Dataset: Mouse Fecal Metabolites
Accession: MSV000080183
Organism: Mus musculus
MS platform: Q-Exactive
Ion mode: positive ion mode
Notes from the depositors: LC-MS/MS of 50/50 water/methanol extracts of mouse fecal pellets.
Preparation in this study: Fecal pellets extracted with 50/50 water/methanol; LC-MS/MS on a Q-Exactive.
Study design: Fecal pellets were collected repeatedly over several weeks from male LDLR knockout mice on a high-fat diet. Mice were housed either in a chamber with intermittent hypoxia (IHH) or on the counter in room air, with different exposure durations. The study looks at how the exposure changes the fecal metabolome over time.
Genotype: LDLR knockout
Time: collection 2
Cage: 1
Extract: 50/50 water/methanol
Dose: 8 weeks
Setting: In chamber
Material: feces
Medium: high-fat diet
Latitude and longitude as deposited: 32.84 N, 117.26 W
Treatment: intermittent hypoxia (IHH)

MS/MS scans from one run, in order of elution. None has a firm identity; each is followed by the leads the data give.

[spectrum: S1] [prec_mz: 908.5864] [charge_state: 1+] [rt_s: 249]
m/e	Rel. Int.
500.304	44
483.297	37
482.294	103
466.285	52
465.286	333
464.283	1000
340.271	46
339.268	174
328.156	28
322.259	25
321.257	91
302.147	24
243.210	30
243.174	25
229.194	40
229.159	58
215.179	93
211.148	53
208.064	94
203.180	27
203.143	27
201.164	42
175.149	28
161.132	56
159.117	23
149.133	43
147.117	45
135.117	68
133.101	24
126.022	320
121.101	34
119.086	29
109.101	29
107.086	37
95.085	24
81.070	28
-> Small ions: 161.132 C12H17+, 135.117 C10H15+. No confident formula. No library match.

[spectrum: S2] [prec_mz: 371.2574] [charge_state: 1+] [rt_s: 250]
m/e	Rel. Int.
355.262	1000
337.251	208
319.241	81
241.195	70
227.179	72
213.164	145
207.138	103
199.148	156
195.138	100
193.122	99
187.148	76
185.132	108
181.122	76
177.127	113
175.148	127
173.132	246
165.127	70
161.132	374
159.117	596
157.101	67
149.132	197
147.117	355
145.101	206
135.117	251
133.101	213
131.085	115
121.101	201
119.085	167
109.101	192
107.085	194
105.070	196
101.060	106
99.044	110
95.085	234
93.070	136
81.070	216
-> The ion is C24H35O3+. Possibly formed in the source.
Peak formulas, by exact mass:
  81.070 C6H9+
  93.070 C7H9+
  95.085 C7H11+
  99.044 C5H7O2+
  101.060 C5H9O2+
  105.070 C8H9+
  107.085 C8H11+
  109.101 C8H13+
  119.085 C9H11+
  121.101 C9H13+
  131.085 C10H11+
  133.101 C10H13+
  135.117 C10H15+
  145.101 C11H13+
  147.117 C11H15+
  149.132 C11H17+
  157.101 C12H13+
  159.117 C12H15+
  161.132 C12H17+
  165.127 C11H17O+
  173.132 C13H17+
  175.148 C13H19+
  177.127 C12H17O+
  181.122 C11H17O2+
  185.132 C14H17+
  187.148 C14H19+
  193.122 C12H17O2+
  195.138 C12H19O2+
  199.148 C15H19+
  207.138 C13H19O2+
  213.164 C16H21+
  227.179 C17H23+
  241.195 C18H25+

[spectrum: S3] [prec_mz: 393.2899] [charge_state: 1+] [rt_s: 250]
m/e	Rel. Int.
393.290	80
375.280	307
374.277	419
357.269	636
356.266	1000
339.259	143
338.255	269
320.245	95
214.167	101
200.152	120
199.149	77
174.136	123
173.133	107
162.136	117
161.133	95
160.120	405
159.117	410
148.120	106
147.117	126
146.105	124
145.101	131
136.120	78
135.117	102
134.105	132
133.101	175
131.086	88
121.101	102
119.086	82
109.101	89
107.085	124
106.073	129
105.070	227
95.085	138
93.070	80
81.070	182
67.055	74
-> Mass differences fit H2O to 375.280, 2 H2O to 357.269, 3 H2O to 339.259. Small ions: 173.133 C13H17+, 161.133 C12H17+, 159.117 C12H15+, 147.117 C11H15+, 145.101 C11H13+, 135.117 C10H15+, 133.101 C10H13+, 131.086 C10H11+, 121.101 C9H13+, 119.086 C9H11+, 109.101 C8H13+, 107.085 C8H11+, 105.070 C8H9+, 95.085 C7H11+, 93.070 C7H9+, 81.070 C6H9+, 67.055 C5H7+. No confident formula. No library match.

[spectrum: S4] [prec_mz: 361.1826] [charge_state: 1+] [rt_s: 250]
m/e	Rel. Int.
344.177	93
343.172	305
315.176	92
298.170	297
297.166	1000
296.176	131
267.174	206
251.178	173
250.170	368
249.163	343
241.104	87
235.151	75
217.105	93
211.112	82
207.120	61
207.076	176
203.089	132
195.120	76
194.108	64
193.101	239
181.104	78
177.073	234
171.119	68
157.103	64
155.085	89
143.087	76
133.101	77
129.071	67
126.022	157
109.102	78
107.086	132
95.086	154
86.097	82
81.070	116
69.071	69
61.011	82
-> Mass differences fit H2O to 343.172, CH2O2 + H2O to 297.166. Small ions: 155.085 C12H11+, 133.101 C10H13+, 109.102 C8H13+, 107.086 C8H11+, 95.086 C7H11+, 86.097 C5H12N+, 81.070 C6H9+, 69.071 C5H9+. No confident formula. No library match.

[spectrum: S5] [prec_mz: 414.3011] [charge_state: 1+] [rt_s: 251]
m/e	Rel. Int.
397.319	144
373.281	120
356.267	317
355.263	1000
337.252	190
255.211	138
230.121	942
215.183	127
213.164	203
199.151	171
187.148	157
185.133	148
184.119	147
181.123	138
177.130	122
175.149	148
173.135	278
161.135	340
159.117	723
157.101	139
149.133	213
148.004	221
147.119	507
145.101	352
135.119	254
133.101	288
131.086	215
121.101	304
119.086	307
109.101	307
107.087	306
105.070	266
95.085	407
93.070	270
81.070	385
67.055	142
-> Tentatively Glycoursodeoxycholic acid, CC(CCC(=O)NCC(=O)O)C1CCC2C3C(O)CC4CC(O)CCC4(C)C3CCC12C or a related isomer (C26H43NO5, [M+H-2H2O]+).
Chance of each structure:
  Glycoursodeoxycholic acid, CC(CCC(=O)NCC(=O)O)C1CCC2C3C(O)CC4CC(O)CCC4(C)C3CCC12C as [M+H-2H2O]+: 0.20
  Glycohyodeoxycholic acid, CC(CCC(=O)NCC(=O)O)C1CCC2C3CC(O)C4CC(O)CCC4(C)C3CCC12C as [M+H-2H2O]+: 0.08
  CC(CCC(=O)O)C1CCC2C3C(O)CC4CC(OC(=O)CN)CCC4(C)C3CCC12C as [M+H-2H2O]+: 0.07
  CC(CCC(=O)NCC(=O)O)C1CCC2C3CC=C4CC(O)CCC4(C)C3CCC12C as [M+H-H2O]+: 0.04
  something else: 0.61
Peak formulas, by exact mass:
  67.055 C5H7+
  81.070 C6H9+
  93.070 C7H9+
  95.085 C7H11+
  105.070 C8H9+
  107.087 C8H11+
  109.101 C8H13+
  119.086 C9H11+
  121.101 C9H13+
  131.086 C10H11+
  133.101 C10H13+
  145.101 C11H13+
  149.133 C11H17+
  157.101 C12H13+
  159.117 C12H15+
  175.149 C13H19+
  181.123 C11H17O2+
  185.133 C14H17+
  187.148 C14H19+
  213.164 C16H21+
  255.211 C19H27+
  337.252 C24H33O+ (loss of C2H7NO2)
  355.263 C24H35O2+ (loss of C2H5NO)

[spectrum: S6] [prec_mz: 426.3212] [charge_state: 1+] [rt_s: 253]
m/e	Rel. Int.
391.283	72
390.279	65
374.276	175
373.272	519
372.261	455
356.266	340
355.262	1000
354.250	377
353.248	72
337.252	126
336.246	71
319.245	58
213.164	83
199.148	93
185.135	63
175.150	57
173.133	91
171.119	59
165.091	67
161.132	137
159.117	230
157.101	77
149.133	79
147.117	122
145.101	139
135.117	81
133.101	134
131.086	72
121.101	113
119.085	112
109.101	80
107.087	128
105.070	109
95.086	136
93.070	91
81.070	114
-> Likely Muricholic acid, CC(CCC(=O)O)C1CCC2C3C(O)C(O)C4CC(O)CCC4(C)C3CCC12C (C24H40O5, [M+NH4]+). Likely class: Steroids and steroid derivatives.
Chance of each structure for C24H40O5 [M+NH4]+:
  Muricholic acid, CC(CCC(=O)O)C1CCC2C3C(O)C(O)C4CC(O)CCC4(C)C3CCC12C: 0.71
  CC(CCC(=O)O)C1CCC2C3C(O)CC4CC(O)CCC4(C)C3C(O)CC12C: 0.05
  something else: 0.24
Peak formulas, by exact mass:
  81.070 C6H9+
  93.070 C7H9+
  95.086 C7H11+
  105.070 C8H9+
  107.087 C8H11+
  109.101 C8H13+
  119.085 C9H11+
  121.101 C9H13+
  131.086 C10H11+
  133.101 C10H13+
  135.117 C10H15+
  145.101 C11H13+
  147.117 C11H15+
  149.133 C11H17+
  157.101 C12H13+
  159.117 C12H15+
  161.132 C12H17+
  165.091 C10H13O2+
  173.133 C13H17+
  199.148 C15H19+
  213.164 C16H21+
  337.252 C24H33O+ (loss of H11NO4)
  355.262 C24H35O2+ (loss of H9NO3)
  373.272 C24H37O3+ (loss of 2 H2O + NH3)
  391.283 C24H39O4+ (loss of H2O + NH3)

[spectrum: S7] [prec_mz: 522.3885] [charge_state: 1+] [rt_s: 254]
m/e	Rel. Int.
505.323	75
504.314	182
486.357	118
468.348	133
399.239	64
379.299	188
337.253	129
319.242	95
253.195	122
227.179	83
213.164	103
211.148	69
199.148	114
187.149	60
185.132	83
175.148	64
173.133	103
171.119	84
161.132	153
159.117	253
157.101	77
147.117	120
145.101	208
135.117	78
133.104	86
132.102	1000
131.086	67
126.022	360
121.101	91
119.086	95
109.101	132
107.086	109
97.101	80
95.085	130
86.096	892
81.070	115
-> Small ions: 173.133 C13H17+, 161.132 C12H17+, 159.117 C12H15+, 157.101 C12H13+, 147.117 C11H15+, 145.101 C11H13+, 135.117 C10H15+, 131.086 C10H11+, 121.101 C9H13+, 119.086 C9H11+, 109.101 C8H13+, 107.086 C8H11+, 97.101 C7H13+, 95.085 C7H11+, 86.096 C5H12N+, 81.070 C6H9+. Commonly read as 86.096 (leucine or isoleucine immonium), though other structures fit. Candidate ion formulas, none certain: C27H57NO6P+ (91% of fragment height). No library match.

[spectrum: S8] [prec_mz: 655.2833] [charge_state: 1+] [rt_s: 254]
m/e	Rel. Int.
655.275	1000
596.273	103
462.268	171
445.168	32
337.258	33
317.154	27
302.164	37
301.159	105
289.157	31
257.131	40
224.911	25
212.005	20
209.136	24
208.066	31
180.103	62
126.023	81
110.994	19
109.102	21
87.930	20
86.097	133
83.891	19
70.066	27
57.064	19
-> Small ions: 109.102 C8H13+, 86.097 C5H12N+, 70.066 C4H8N+. Commonly read as 86.097 (leucine or isoleucine immonium), 70.066 (proline immonium), though other structures fit. No confident formula. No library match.

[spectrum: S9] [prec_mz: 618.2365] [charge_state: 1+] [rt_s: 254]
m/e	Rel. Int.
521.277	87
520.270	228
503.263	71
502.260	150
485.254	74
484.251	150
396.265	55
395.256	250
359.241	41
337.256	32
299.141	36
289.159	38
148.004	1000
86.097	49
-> Tentatively 3-Sulfocholyltaurine, CC(CCC(=O)NCCS(=O)(=O)O)C1CCC2C3C(O)CC4CC(OS(=O)(=O)O)CCC4(C)C3CC(O)C12C or a related isomer (C26H45NO10S2, [M+Na]+).
Chance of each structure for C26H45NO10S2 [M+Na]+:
  3-Sulfocholyltaurine, CC(CCC(=O)NCCS(=O)(=O)O)C1CCC2C3C(O)CC4CC(OS(=O)(=O)O)CCC4(C)C3CC(O)C12C: 0.14
  CC(CCC(=O)NCCS(=O)(=O)O)C1CCC2C3C(OS(=O)(=O)O)CC4CC(O)CCC4(C)C3CC(O)C12C: 0.09
  CC(CCC(=O)NCCS(=O)(=O)O)C1CCC2C3C(OS(=O)(=O)O)C(O)C4CC(O)CCC4(C)C3CCC12C: 0.07
  something else: 0.70
Peak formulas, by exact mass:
  86.097 C5H12N+
  520.270 C26H43NNaO6S+ (loss of H2O4S)

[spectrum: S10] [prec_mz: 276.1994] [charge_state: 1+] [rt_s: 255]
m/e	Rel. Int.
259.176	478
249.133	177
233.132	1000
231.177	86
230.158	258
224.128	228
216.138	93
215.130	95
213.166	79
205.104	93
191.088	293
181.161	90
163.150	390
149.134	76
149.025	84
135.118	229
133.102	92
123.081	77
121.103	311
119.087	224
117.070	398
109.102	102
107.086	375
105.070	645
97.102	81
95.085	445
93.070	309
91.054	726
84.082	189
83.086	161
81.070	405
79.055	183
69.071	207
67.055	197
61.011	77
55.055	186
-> Best ion formula, uncertain: C14H30NO2S+. A better scan would help confirm this.
Peak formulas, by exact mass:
  55.055 C4H7+
  61.011 C2H5S+
  67.055 C5H7+
  69.071 C5H9+
  79.055 C6H7+
  81.070 C6H9+
  83.086 C6H11+
  84.082 C5H10N+
  91.054 C7H7+
  93.070 C7H9+
  95.085 C7H11+
  97.102 C7H13+
  105.070 C8H9+
  107.086 C8H11+
  109.102 C8H13+
  117.070 C9H9+
  123.081 C8H11O+
  133.102 C10H13+
  213.166 C13H25S+ (loss of CH5NO2)
  230.158 C12H24NOS+ (loss of C2H6O)
  231.177 C13H27OS+ (loss of CH3NO)

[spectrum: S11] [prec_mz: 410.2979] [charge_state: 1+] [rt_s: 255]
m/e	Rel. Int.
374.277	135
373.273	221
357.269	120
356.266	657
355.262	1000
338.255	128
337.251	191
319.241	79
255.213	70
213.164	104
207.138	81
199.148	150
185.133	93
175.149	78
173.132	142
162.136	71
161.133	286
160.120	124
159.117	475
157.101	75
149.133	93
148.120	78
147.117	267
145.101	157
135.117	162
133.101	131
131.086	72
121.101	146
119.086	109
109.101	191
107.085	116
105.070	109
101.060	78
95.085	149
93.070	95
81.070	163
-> [M+H]+ of C24H40O5; probably Muricholic acid, CC(CCC(=O)O)C1CCC2C3C(O)C(O)C4CC(O)CCC4(C)C3CCC12C or a near isomer. The selected precursor is its M+1 isotope peak.

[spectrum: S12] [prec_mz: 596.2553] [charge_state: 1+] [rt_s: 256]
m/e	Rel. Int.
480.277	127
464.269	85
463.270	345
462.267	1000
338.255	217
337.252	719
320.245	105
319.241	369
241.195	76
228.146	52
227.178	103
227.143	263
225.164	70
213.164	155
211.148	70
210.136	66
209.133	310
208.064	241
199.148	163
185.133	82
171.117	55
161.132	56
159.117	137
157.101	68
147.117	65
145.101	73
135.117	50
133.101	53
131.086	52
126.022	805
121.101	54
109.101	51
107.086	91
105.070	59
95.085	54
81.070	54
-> Tentatively 3-Sulfocholyltaurine, CC(CCC(=O)NCCS(=O)(=O)O)C1CCC2C3C(O)CC4CC(OS(=O)(=O)O)CCC4(C)C3CC(O)C12C or a related isomer (C26H45NO10S2, [M+H]+). Likely class: Steroids and steroid derivatives.
Chance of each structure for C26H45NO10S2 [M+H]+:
  3-Sulfocholyltaurine, CC(CCC(=O)NCCS(=O)(=O)O)C1CCC2C3C(O)CC4CC(OS(=O)(=O)O)CCC4(C)C3CC(O)C12C: 0.40
  CC(CCC(=O)NCCS(=O)(=O)O)C1CCC2C3C(OS(=O)(=O)O)CC4CC(O)CCC4(C)C3CC(O)C12C: 0.13
  CC(CCC(=O)NCCS(=O)(=O)O)C1CCC2C3C(OS(=O)(=O)O)C(O)C4CC(O)CCC4(C)C3CCC12C: 0.06
  something else: 0.41
Peak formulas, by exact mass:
  81.070 C6H9+
  95.085 C7H11+
  105.070 C8H9+
  107.086 C8H11+
  109.101 C8H13+
  121.101 C9H13+
  126.022 C2H8NO3S+
  131.086 C10H11+
  133.101 C10H13+
  135.117 C10H15+
  145.101 C11H13+
  147.117 C11H15+
  157.101 C12H13+
  159.117 C12H15+
  161.132 C12H17+
  171.117 C13H15+
  185.133 C14H17+
  199.148 C15H19+
  208.064 C7H14NO4S+
  209.133 C16H17+
  211.148 C16H19+
  213.164 C16H21+
  225.164 C17H21+
  227.143 C16H19O+
  227.178 C17H23+
  241.195 C18H25+
  319.241 C24H31+
  337.252 C24H33O+
  462.267 C22H40NO9+

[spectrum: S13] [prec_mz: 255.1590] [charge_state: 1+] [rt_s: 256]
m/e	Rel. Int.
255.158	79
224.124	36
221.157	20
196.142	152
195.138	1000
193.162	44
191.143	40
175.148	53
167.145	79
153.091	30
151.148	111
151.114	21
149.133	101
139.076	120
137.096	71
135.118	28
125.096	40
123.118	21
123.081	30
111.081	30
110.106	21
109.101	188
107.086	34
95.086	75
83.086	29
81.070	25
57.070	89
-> C14H23O4+; most likely C14H22O4 as [M+H]+. No structure assigned.
Peak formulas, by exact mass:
  57.070 C4H9+
  95.086 C7H11+
  109.101 C8H13+
  137.096 C9H13O+
  139.076 C8H11O2+
  149.133 C11H17+
  151.148 C11H19+
  175.148 C13H19+ (loss of CH4O4)
  195.138 C12H19O2+ (loss of C2H4O2)
  255.158 C14H23O4+ (precursor)

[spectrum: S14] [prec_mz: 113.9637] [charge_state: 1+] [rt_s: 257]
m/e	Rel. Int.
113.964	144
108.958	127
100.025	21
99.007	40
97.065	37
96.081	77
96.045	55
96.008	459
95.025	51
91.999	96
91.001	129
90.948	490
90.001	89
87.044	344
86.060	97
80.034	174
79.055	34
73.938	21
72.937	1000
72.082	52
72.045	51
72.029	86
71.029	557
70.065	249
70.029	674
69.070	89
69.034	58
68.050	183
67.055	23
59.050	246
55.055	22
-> Reads as iron adduct ion (FeC2H4NO+). A better scan would help confirm this.

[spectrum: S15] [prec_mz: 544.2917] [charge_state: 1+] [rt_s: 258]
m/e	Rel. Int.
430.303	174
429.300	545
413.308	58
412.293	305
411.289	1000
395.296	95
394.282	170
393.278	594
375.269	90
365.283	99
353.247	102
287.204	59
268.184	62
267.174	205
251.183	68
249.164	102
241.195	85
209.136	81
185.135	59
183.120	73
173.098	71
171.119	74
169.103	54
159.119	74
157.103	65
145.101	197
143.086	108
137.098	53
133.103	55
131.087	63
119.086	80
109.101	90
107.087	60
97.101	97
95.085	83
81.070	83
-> C27H46NO8S+; most likely C27H42O8S as [M+NH4]+. No structure assigned.
